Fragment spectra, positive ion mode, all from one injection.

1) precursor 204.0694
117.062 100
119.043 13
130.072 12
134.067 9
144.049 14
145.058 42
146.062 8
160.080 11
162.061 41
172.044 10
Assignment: Tentative composition C8H14NO3S+. The call may need more than this one scan. Elutes at 180 s.
Assigned peaks: 172.044 C7H10NO2S+ (CH4O lost) | 162.061 C6H12NO2S+ (C2H2O lost) | 160.080 C7H14NOS+ (CO2 lost) | 144.049 C6H10NOS+ (C2H4O2 lost)

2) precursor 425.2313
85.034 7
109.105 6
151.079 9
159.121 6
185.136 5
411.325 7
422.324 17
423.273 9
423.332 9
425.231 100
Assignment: Tentative composition C24H34NaO5+. This scan alone may not settle the call. Elutes at 384 s.

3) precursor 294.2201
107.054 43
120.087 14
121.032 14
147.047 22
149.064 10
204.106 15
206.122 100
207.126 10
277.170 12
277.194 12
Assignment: Ranked ion formulas (unconfirmed): C13H32N3O2S+ 0.26. Precursor loses NH3 to 277.194. Elutes at 116 s.

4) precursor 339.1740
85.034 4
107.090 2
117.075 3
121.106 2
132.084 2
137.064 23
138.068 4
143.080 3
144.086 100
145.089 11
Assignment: Tentative composition C20H23N2O3+. This scan alone may not settle the call. Much of the strong signal is not assigned to this ion. Elutes at 283 s.

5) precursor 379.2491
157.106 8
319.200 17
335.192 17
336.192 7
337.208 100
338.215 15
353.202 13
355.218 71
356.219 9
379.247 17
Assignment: Ion formula C22H35O5+; adduct and structure open. This scan alone may not settle the call. Much of the strong signal is not assigned to this ion. Elutes at 405 s.

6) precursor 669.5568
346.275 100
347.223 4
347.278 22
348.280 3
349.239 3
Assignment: Tentative composition C40H74N2NaO4+. Elutes at 438 s.

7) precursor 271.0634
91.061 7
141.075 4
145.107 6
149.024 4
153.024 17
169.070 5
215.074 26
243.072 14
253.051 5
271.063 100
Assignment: Tentative composition C15H11O5+. Elutes at 276 s.

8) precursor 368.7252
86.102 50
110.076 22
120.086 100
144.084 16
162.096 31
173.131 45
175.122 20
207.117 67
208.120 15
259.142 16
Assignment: Unknown. Elutes at 211 s.

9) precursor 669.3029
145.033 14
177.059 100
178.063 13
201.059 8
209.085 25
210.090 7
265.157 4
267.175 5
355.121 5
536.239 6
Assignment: Tentative composition C35H45N2O11+. Elutes at 248 s.
Assigned peaks: 355.121 C20H19O6+ | 267.175 C19H23O+ | 265.157 C14H21N2O3+

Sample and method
Source: Mus musculus
Acquired on: impact
Sample: infection phase: post; latitude and longitude as deposited: 32.84 N, 117.26 W; health: healthy; extract: 50% methanol; treatment: uninfected control; time: day 10 post-infection; material: feces; method: LC-MS C18 positive ESI, maXis Impact
Tags: Chagas, fecal, Trypanosoma cruzi
